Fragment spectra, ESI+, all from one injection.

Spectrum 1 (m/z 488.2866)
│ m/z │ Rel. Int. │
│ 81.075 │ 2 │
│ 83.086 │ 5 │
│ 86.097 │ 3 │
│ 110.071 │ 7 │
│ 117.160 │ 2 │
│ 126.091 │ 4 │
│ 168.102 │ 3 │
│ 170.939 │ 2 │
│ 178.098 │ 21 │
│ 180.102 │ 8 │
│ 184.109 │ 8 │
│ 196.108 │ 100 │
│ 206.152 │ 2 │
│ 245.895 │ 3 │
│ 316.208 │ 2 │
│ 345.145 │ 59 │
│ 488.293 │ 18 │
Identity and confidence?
Fragments with one fitting formula: 110.071 C5H8N3+, 83.086 C6H11+. Candidate ion formulas, none certain: C25H38N5O5+ (84% of fragment height). Retention 3.3 min.

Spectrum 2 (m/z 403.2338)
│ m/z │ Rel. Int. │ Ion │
│ 70.065 │ 2 │  │
│ 83.086 │ 2 │  │
│ 108.081 │ 12 │ C7H10N+ │
│ 111.055 │ 19 │ C5H7N2O+ │
│ 126.091 │ 4 │ C7H12NO+ │
│ 150.091 │ 12 │ C9H12NO+ │
│ 168.102 │ 100 │ C9H14NO2+ │
│ 180.102 │ 21 │ C10H14NO2+ │
│ 233.165 │ 1 │  │
│ 275.176 │ 10 │ C16H23N2O2+ │
│ 293.186 │ 47 │ C16H25N2O3+ │
│ 403.234 │ 9 │ precursor │
What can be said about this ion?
Tentative composition C21H31N4O4+. Retention 3.3 min.

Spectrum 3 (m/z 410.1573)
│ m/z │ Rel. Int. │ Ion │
│ 57.006 │ 2 │  │
│ 66.057 │ 3 │  │
│ 70.065 │ 5 │ C4H8N+ │
│ 83.086 │ 4 │ C6H11+ │
│ 86.066 │ 3 │  │
│ 126.091 │ 7 │ C7H12NO+ │
│ 168.944 │ 4 │  │
│ 260.736 │ 4 │  │
│ 365.101 │ 11 │ C19H18NaO6+ │
│ 392.146 │ 5 │ C21H23NNaO5+ │
│ 410.158 │ 100 │ precursor │
Best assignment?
Tentative composition C21H25NNaO6+. Retention 3.2 min.

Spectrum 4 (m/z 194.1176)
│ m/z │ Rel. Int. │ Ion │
│ 56.965 │ 1 │  │
│ 58.066 │ 11 │ C3H8N+ │
│ 75.957 │ 1 │  │
│ 81.033 │ 1 │ C5H5O+ │
│ 82.066 │ 2 │ C5H8N+ │
│ 82.071 │ 1 │  │
│ 100.097 │ 1 │  │
│ 107.049 │ 2 │ C7H7O+ │
│ 134.096 │ 9 │ C9H12N+ │
│ 135.044 │ 31 │ C8H7O2+ │
│ 135.105 │ 1 │  │
│ 138.055 │ 4 │ C7H8NO2+ │
│ 148.076 │ 3 │ C9H10NO+ │
│ 148.112 │ 1 │  │
│ 149.160 │ 1 │  │
│ 166.087 │ 1 │  │
│ 176.106 │ 1 │  │
│ 189.043 │ 2 │  │
│ 194.118 │ 100 │ precursor │
Identity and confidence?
Tentatively (4-carboxyphenyl)methyl-trimethylazanium, C[N+](C)(C)Cc1ccc(C(=O)O)cc1 (C11H16NO2, [M]+). Retention 3.2 min.
Ranked candidates for C11H16NO2 [M]+: (4-carboxyphenyl)methyl-trimethylazanium, C[N+](C)(C)Cc1ccc(C(=O)O)cc1 (53%); (3-carboxyphenyl)methyl-trimethylazanium, C[N+](C)(C)Cc1cccc(C(=O)O)c1 (6%); not listed (41%)

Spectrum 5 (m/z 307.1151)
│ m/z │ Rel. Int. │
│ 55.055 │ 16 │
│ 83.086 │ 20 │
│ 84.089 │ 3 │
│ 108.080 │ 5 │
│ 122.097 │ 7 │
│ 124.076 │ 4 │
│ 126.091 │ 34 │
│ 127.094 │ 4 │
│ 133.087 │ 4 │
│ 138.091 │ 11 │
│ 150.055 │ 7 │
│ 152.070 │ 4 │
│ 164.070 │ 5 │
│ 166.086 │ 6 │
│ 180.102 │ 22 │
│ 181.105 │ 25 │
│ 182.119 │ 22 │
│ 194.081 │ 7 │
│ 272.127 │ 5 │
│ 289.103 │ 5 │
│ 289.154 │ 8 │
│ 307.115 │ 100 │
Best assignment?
Tentative composition C14H20NaO6+. This spectrum alone may not be enough to confirm it. Retention 3.2 min.

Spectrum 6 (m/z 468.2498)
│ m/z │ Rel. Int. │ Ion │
│ 55.055 │ 10 │ C4H7+ │
│ 83.086 │ 20 │ C6H11+ │
│ 107.086 │ 11 │ C8H11+ │
│ 108.081 │ 20 │ C7H10N+ │
│ 109.101 │ 15 │ C8H13+ │
│ 110.071 │ 82 │ C5H8N3+ │
│ 112.087 │ 9 │ C5H10N3+ │
│ 120.081 │ 40 │ C8H10N+ │
│ 126.092 │ 18 │ C7H12NO+ │
│ 156.077 │ 100 │ C6H10N3O2+ │
│ 166.086 │ 9 │ C9H12NO2+ │
│ 168.102 │ 52 │ C9H14NO2+ │
│ 180.102 │ 12 │ C10H14NO2+ │
│ 194.105 │ 39 │ C10H14N2O2+• │
│ 277.217 │ 13 │ C18H29O2+ │
│ 297.160 │ 22 │ C18H21N2O2+ │
│ 321.181 │ 14 │ C17H25N2O4+ │
│ 325.157 │ 35 │  │
│ 343.165 │ 40 │ C19H23N2O4+ │
│ 344.173 │ 18 │ C19H24N2O4+• │
│ 422.301 │ 19 │  │
│ 468.249 │ 88 │ precursor │
Which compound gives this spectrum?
Tentative composition C26H34N3O5+. A better scan would help confirm this. Retention 3.3 min.

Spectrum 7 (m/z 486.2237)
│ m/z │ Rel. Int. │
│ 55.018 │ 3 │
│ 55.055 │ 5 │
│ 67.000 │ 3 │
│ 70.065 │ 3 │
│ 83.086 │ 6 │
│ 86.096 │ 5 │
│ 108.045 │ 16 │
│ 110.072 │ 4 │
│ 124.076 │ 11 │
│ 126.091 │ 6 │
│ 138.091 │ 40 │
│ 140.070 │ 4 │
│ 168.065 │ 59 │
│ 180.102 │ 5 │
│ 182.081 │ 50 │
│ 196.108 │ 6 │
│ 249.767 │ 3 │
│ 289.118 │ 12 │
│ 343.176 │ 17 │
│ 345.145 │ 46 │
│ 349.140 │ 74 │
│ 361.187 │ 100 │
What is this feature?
Fragments with one fitting formula: 168.065 C8H10NO3+, 138.091 C8H12NO+, 126.091 C7H12NO+, 124.076 C7H10NO+, 108.045 C6H6NO+, 86.096 C5H12N+, 83.086 C6H11+, 55.055 C4H7+. Retention 3.2 min.

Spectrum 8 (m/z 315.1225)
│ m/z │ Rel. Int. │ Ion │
│ 105.070 │ 3 │  │
│ 107.049 │ 12 │ C7H7O+ │
│ 121.065 │ 3 │  │
│ 123.044 │ 13 │ C7H7O2+ │
│ 133.065 │ 100 │ C9H9O+ │
│ 145.065 │ 6 │ C10H9O+ │
│ 149.060 │ 4 │ C9H9O2+ │
│ 161.060 │ 1 │  │
│ 165.055 │ 9 │ C9H9O3+ │
│ 177.055 │ 1 │  │
│ 203.070 │ 2 │  │
│ 233.096 │ 1 │  │
│ 251.107 │ 2 │  │
│ 261.091 │ 2 │  │
│ 264.078 │ 1 │  │
│ 269.117 │ 1 │  │
│ 279.102 │ 11 │ C18H15O3+ │
│ 297.112 │ 21 │ C18H17O4+ │
│ 315.123 │ 5 │ precursor │
Identity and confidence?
Tentatively 6-Hydroxyenterolactone, O=C1OCC(Cc2cccc(O)c2)C1Cc1cc(O)ccc1O or a related isomer (C18H18O5, [M+H]+). Likely class: Furanoid lignans. Retention 3.2 min.
Ranked candidates for C18H18O5 [M+H]+: 5-Hydroxyenterolactone, O=C1OCC(Cc2cccc(O)c2)C1Cc1cc(O)cc(O)c1 (26%); 4'-Hydroxyenterolactone, O=C1OCC(Cc2ccc(O)c(O)c2)C1Cc1cccc(O)c1 (10%); 4-Hydroxyenterolactone, O=C1OCC(Cc2cccc(O)c2)C1Cc1ccc(O)c(O)c1 (8%); 6'-Hydroxyenterolactone, O=C1OCC(Cc2cc(O)ccc2O)C1Cc1cccc(O)c1 (4%); 6-Hydroxyenterolactone, O=C1OCC(Cc2cccc(O)c2)C1Cc1cc(O)ccc1O (4%); not listed (48%)

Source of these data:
Source: Homo sapiens
MS platform: Q Exactive
Time: 14 days before diet
Clinical group: rheumatoid arthritis
Material: feces
Treatment: Rox diet
Dataset: Pilot Data - Human Rheumatoid arthritis
